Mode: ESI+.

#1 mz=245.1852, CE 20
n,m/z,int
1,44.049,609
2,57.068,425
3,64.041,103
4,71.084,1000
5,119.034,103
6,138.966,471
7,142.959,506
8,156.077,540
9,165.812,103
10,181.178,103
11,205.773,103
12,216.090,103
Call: By mass alone: 71.084 C5H11+, 57.068 C4H9+, 44.049 C2H6N+. Formula candidates: C12H25N2O3+, score 0.28. The spectrum may be mixed. Observed at 24.1 min.

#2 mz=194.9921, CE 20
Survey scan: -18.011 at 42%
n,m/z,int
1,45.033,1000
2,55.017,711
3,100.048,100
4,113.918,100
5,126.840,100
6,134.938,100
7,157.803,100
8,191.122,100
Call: By mass alone: 55.017 C3H3O+. Formula candidates: C9H7OS2+, score 0.25. Observed at 24.3 min.

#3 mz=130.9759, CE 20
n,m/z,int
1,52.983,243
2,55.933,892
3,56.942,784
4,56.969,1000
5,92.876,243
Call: Likely inorganic or metal-containing ion. (p = 0.65). Observed at 24.3 min.

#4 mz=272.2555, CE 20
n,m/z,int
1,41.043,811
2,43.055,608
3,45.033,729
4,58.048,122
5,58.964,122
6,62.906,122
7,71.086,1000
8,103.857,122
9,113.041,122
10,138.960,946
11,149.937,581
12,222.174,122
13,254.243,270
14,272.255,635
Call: Best ion formula, uncertain: C16H34NO2+. The spectrum may be mixed. Observed at 24.7 min.

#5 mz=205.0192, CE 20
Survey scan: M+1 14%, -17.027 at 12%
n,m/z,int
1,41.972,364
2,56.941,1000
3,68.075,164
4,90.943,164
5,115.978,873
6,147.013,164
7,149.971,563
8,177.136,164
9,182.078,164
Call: Likely inorganic or metal-containing ion. (p = 0.65). Observed at 24.8 min.

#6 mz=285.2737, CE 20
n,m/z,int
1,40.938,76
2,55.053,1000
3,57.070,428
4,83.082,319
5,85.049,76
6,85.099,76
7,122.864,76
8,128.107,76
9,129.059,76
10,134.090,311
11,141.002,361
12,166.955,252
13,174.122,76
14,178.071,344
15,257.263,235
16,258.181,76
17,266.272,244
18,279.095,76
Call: By mass alone: 57.070 C4H9+, 55.053 C4H7+. Observed at 25.2 min.

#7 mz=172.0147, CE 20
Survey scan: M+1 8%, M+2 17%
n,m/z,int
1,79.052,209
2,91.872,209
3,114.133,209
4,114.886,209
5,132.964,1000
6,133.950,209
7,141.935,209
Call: Likely inorganic or metal-containing ion. (p = 0.65). Observed at 25.2 min.

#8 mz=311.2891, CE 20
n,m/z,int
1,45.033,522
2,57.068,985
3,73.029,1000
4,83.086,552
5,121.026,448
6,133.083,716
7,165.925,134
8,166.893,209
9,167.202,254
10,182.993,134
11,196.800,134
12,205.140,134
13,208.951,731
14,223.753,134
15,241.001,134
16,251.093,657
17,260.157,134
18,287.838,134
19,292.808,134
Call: By mass alone: 83.086 C6H11+, 73.029 C3H5O2+, 57.068 C4H9+, 45.033 C2H5O+. The spectrum may be mixed. Observed at 25.2 min.

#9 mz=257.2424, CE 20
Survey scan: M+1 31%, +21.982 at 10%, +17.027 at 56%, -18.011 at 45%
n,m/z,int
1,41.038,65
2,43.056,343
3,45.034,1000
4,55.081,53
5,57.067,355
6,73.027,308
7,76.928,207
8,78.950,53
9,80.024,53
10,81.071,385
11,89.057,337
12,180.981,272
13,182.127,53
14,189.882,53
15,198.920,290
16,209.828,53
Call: By mass alone: 45.034 C2H5O+, 43.056 C3H7+, 41.038 C3H5+. Observed at 25.4 min.

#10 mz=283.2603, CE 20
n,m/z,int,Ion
1,41.013,138,
2,41.038,1000,C3H5+
3,55.052,831,
4,55.943,138,
5,57.069,877,C4H9+
6,69.069,415,C5H9+
7,71.086,984,C5H11+
8,79.062,138,
9,83.021,138,
10,137.132,754,C10H17+
11,164.160,138,
12,180.958,138,
13,197.920,138,
14,210.175,138,
15,222.008,569,
16,237.805,138,
17,240.231,723,
18,254.186,138,
19,256.301,154,
Call: Best ion formula, uncertain: C18H35O2+. (p = 0.79) The spectrum may be mixed. Observed at 25.5 min.

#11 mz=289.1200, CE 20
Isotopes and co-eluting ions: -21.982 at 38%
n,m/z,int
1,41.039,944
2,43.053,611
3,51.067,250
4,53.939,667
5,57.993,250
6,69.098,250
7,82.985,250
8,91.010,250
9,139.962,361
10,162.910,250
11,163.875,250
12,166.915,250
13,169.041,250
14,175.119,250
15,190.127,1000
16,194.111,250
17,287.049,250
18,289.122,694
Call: By mass alone: 43.053 C3H7+, 41.039 C3H5+. Observed at 25.8 min.

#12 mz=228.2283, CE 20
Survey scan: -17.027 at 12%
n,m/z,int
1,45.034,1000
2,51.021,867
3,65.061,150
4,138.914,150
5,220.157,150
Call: Formula candidates: C14H30NO+, score 0.21. Observed at 25.8 min.

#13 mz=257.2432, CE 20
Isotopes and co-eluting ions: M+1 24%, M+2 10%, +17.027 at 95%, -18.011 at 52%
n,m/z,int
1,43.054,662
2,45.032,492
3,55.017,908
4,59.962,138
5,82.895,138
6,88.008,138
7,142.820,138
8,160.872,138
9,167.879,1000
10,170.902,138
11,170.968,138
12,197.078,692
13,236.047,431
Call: Best ion formula, uncertain: C16H33O2+. A better scan would help confirm this. Some main peaks are unassigned, so the spectrum may be mixed. Observed at 25.9 min.

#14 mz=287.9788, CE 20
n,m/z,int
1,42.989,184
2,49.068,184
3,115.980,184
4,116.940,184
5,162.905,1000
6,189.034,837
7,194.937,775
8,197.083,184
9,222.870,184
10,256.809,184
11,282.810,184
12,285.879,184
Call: Likely inorganic or metal-containing ion. (p = 0.65) The spectrum may be mixed. Observed at 26.2 min.

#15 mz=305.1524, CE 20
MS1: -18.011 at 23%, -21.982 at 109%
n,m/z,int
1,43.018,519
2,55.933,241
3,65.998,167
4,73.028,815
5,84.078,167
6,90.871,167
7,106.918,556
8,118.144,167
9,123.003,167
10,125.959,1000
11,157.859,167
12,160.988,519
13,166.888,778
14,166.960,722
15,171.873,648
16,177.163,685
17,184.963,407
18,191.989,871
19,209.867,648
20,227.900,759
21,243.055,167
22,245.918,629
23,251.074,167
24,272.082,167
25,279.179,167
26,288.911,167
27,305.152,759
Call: By mass alone: 73.028 C3H5O2+, 43.018 C2H3O+. Observed at 26.2 min.

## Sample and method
Species: Homo sapiens
MS platform: Bruker TIMS tof MS
Run details: extract: untreated raw urine; material: urine; chromatography: Reversed phase; Bruker Intensity Solo 1.8 C18-2 (2.1 × 100 mm 1.8 μm 90 Å); sample source: Urine; factor: Metabolite peak Area
Title: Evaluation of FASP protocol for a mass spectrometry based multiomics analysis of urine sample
